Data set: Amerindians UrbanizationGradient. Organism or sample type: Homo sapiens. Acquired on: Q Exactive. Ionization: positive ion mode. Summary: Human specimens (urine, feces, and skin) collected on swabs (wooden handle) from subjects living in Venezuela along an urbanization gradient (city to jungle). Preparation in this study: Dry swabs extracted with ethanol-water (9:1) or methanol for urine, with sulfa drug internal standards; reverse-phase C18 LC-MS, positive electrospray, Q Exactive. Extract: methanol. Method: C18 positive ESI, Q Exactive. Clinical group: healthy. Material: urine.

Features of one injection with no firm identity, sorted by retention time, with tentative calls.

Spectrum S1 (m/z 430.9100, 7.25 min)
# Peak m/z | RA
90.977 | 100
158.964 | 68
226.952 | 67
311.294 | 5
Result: Reads as inorganic or metal-containing ion. Confidence 0.80.

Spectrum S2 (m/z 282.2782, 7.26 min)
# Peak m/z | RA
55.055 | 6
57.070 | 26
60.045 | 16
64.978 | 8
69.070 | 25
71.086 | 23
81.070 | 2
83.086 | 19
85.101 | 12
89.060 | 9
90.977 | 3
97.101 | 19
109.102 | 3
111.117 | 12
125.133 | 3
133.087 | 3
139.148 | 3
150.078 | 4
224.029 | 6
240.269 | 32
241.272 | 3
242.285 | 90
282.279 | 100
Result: Tentative composition C18H36NO+. Confidence 0.61.
Assigned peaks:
  282.279 C18H36NO+ (precursor)
  240.269 C16H34N+
  111.117 C8H15+
  97.101 C7H13+
  85.101 C6H13+
  83.086 C6H11+
  71.086 C5H11+
  69.070 C5H9+
  60.045 C2H6NO+
  57.070 C4H9+
  55.055 C4H7+
Possible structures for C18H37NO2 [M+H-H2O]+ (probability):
  N-[(2S,3R)-3-hydroxyhexadecan-2-yl]acetamide, CCCCCCCCCCCCCC(O)C(C)NC(C)=O: 13%
  N-(16-hydroxyhexadecyl)acetamide, CC(=O)NCCCCCCCCCCCCCCCCO: 5%
  N-(1-hydroxyhexadecan-2-yl)acetamide, CCCCCCCCCCCCCCC(CO)NC(C)=O: 3%
  other: 79%

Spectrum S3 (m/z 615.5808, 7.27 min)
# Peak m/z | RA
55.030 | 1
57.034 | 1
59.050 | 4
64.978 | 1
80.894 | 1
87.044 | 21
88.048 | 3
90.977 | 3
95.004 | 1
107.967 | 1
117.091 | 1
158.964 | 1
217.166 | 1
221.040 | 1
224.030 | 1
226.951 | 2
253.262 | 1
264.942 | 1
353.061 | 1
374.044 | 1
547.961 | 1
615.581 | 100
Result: Likely CCCCCCCCCCCCCCCCCC(=O)NCCNC(=O)CCCCCCCCCCCCCCCCC or a close isomer (C38H76N2O2, [M+Na]+). Class: Fatty Acyls. This ion alone may not settle the call. Confidence 0.71.
Assigned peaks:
  615.581 C38H76N2NaO2+ (precursor)
  117.091 C6H13O2+
  87.044 C4H7O2+
  59.050 C3H7O+
  57.034 C3H5O+

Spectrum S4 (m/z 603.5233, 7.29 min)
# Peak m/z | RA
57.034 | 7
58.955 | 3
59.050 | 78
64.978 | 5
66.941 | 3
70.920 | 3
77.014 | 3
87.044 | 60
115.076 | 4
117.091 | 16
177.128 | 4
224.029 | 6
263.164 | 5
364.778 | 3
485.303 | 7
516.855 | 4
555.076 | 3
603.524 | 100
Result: Fragments with one fitting formula: 87.044 C4H7O2+, 59.050 C3H7O+, 57.034 C3H5O+. Candidate ion formulas, none certain: C35H71O7+, score 0.17. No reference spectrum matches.

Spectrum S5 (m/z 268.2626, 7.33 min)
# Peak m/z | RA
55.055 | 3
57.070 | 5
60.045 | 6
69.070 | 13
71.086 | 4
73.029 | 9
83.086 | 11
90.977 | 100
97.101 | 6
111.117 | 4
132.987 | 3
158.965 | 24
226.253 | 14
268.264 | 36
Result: Tentative composition C17H34NO+. A better scan would help confirm this. Much of the strong signal is not assigned to this ion.

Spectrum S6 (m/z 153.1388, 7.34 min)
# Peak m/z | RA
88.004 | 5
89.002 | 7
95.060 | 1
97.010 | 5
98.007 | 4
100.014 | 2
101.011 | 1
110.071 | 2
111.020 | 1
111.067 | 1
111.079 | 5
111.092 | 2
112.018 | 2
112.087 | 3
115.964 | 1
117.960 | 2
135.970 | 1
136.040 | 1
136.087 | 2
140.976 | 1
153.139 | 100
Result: Ion formula C9H17N2+; adduct and structure open. This ion alone may not settle the call.

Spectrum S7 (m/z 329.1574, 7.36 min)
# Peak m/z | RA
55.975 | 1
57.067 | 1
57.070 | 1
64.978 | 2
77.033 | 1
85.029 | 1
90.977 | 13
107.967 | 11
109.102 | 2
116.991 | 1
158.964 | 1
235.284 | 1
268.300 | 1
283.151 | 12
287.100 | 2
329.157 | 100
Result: Tentative composition C14H26NaO7+. This ion alone may not settle the call.

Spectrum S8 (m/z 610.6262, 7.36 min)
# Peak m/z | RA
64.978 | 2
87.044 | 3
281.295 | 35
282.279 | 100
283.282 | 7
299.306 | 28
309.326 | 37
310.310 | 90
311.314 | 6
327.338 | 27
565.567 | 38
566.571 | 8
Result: Tentative composition C38H80N3O2+. This ion alone may not settle the call. Confidence 0.88.
Assigned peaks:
  565.567 C36H73N2O2+
  327.338 C20H43N2O+
  310.310 C20H40NO+
  309.326 C20H41N2+
  299.306 C18H39N2O+
  282.279 C18H36NO+
  281.295 C18H37N2+

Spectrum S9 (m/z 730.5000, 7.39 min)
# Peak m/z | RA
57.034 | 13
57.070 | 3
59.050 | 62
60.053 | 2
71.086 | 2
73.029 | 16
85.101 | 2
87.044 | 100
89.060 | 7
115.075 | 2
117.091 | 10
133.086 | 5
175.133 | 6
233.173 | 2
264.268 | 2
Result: Tentative composition C35H72NO14+. Confidence 0.64.
Assigned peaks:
  175.133 C9H19O3+
  133.086 C6H13O3+
  117.091 C6H13O2+
  89.060 C4H9O2+
  87.044 C4H7O2+
  73.029 C3H5O2+
  59.050 C3H7O+
  57.034 C3H5O+

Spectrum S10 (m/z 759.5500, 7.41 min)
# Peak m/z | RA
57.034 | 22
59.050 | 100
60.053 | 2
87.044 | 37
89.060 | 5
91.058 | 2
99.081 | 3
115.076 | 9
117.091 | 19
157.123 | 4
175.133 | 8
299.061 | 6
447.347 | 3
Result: Fragments with one fitting formula: 87.044 C4H7O2+, 59.050 C3H7O+, 57.034 C3H5O+. No formula scored well. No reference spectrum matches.

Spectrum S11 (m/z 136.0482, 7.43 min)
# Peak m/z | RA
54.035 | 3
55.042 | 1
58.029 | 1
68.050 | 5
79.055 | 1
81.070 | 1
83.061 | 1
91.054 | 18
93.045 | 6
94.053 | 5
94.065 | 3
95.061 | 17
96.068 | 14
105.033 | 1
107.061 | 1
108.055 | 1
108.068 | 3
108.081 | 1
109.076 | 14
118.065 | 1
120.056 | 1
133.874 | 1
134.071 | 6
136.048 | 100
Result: Ion formula C4H7N3NaO+; adduct and structure open. This ion alone may not settle the call.

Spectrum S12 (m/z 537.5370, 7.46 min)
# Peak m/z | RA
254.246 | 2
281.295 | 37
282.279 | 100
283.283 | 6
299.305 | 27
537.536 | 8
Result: Tentatively N-[2-(hexadecanoylamino)ethyl]hexadecanamide, CCCCCCCCCCCCCCCC(=O)NCCNC(=O)CCCCCCCCCCCCCCC or a related isomer (C34H68N2O2, [M+H]+). Class: Fatty Acyls. Confidence 0.68.
Assigned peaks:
  537.536 C34H69N2O2+ (precursor)
  299.305 C18H39N2O+
  282.279 C18H36NO+
  281.295 C18H37N2+
Possible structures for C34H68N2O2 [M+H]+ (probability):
  N-[2-(hexadecanoylamino)ethyl]hexadecanamide, CCCCCCCCCCCCCCCC(=O)NCCNC(=O)CCCCCCCCCCCCCCC: 68%
  other: 32%

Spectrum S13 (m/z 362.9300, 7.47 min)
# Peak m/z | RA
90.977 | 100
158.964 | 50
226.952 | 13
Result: Reads as salt cluster ion (C2H9O10SNa6+). Confidence 0.97.

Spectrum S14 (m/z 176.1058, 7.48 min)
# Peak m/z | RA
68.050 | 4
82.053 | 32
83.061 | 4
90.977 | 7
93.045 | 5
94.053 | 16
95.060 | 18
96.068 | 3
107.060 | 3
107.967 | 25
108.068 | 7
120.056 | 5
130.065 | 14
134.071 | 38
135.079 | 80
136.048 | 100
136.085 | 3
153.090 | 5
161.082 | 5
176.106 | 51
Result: Fragments with one fitting formula: 134.071 C7H8N3+, 130.065 C9H8N+. No formula scored well. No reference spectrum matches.

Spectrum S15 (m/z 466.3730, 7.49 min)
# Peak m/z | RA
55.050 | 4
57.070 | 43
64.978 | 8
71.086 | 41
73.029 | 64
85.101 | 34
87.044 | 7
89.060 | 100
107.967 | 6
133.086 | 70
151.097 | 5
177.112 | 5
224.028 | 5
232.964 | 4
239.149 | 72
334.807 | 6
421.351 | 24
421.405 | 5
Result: C24H52NO7+; most likely C24H48O7 as [M+NH4]+. No structure assigned. A better scan would help confirm this. Confidence 0.72.
Assigned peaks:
  421.351 C23H49O6+
  239.149 C10H23O6+
  151.097 C6H15O4+
  87.044 C4H7O2+
  85.101 C6H13+
  73.029 C3H5O2+
  71.086 C5H11+
  57.070 C4H9+
Possible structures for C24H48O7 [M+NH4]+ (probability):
  CCCCCCCCCCCCCC(=O)OCCOCCOCCOCCOCCO: 5%
  CCCCCCCCCCCCCOCCOCCOCCOCCOCCOC=O (in silico): 5%
  CCCCCCCCCCCCOCCOCCOCCOCCOCCOC(C)=O: 3%
  other: 87%

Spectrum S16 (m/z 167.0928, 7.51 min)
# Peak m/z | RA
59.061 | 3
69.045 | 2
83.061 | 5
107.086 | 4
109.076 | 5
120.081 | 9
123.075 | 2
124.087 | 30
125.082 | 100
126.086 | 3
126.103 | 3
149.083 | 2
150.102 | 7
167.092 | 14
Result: Tentative composition C7H11N4O+. Confidence 0.82.
Assigned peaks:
  167.092 C7H11N4O+ (precursor)
  125.082 C5H9N4+
  124.087 C6H10N3+
  109.076 C6H9N2+
  83.061 C4H7N2+
Possible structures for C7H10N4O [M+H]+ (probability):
  CC(=O)Nc1nc(C)nc(C)n1 (in silico): 13%
  CC(=O)Nc1ncc(C)c(N)n1 (in silico): 3%
  other: 84%
